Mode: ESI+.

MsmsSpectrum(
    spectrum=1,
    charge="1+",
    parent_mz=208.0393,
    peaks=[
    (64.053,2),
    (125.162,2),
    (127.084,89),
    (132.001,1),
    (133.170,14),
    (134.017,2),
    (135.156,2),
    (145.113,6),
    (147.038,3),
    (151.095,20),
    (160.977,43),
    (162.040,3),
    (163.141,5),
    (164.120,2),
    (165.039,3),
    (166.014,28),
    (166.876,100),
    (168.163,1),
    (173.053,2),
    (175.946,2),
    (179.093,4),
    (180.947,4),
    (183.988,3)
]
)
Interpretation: Likely inorganic or metal-containing ion. A better scan would help confirm this. Confidence 0.75. Retention time: 11.9 min.

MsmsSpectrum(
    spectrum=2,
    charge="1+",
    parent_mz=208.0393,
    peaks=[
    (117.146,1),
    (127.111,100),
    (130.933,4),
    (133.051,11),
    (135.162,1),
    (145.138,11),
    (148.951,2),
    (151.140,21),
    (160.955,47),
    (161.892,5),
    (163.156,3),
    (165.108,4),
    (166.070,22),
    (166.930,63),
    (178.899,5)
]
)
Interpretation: Likely inorganic or metal-containing ion. A better scan would help confirm this. Confidence 0.76. Retention time: 11.9 min.

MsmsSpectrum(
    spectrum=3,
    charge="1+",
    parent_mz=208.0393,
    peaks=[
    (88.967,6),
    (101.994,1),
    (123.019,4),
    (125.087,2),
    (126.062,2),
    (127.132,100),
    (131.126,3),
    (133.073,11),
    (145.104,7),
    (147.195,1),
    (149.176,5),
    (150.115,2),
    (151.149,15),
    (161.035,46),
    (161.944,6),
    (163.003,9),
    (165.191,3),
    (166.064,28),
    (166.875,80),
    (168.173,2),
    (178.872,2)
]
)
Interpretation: Likely inorganic or metal-containing ion. A better scan would help confirm this. Confidence 0.77. Retention time: 11.9 min.

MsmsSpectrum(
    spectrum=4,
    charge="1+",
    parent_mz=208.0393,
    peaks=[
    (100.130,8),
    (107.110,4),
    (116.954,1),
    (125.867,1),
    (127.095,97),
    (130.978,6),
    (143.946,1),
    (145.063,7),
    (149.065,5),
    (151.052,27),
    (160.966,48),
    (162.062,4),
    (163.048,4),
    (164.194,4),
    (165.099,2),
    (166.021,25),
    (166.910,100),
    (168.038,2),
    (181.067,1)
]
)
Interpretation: Likely inorganic or metal-containing ion. A better scan would help confirm this. Confidence 0.76. Retention time: 11.9 min.

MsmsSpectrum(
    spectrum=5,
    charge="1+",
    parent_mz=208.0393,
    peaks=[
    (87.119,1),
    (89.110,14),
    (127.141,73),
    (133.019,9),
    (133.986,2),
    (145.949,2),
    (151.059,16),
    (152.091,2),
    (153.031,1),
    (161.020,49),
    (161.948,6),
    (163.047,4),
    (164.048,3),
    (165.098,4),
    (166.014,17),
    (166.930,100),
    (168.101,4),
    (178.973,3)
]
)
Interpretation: Likely inorganic or metal-containing ion. A better scan would help confirm this. Confidence 0.78. Retention time: 12.7 min.

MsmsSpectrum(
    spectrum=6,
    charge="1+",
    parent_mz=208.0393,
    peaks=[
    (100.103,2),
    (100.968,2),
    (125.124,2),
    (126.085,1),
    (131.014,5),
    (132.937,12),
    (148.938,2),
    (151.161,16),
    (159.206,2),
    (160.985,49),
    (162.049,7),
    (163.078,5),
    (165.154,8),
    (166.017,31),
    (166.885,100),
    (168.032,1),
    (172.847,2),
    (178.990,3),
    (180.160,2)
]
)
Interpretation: Likely inorganic or metal-containing ion. A better scan would help confirm this. Confidence 0.76. Retention time: 12.8 min.

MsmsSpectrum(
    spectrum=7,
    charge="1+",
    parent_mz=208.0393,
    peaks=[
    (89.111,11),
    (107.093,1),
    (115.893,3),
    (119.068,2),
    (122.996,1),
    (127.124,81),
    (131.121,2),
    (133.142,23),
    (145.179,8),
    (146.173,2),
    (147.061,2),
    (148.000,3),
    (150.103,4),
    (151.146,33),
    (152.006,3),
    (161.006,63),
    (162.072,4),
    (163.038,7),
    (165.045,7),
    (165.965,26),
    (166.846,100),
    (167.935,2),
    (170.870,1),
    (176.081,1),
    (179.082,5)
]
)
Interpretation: Likely inorganic or metal-containing ion. A better scan would help confirm this. Confidence 0.78. Retention time: 12.8 min.

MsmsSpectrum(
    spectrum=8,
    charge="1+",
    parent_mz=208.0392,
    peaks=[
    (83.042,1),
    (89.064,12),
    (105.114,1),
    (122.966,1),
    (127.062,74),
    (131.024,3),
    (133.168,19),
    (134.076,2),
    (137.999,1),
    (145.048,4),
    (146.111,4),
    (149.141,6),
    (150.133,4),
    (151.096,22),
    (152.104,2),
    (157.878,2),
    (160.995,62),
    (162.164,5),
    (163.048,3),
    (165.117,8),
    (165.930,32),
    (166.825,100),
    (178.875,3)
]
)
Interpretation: Likely inorganic or metal-containing ion. A better scan would help confirm this. Confidence 0.78. Retention time: 12.8 min.

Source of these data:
Organism or sample type: Thalassiosira pseudonana
Mass spectrometer: Thermo Scientific LTQ FT Ultra
Method: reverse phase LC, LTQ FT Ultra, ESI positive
Extract: 90:10 water:acetonitrile
Title: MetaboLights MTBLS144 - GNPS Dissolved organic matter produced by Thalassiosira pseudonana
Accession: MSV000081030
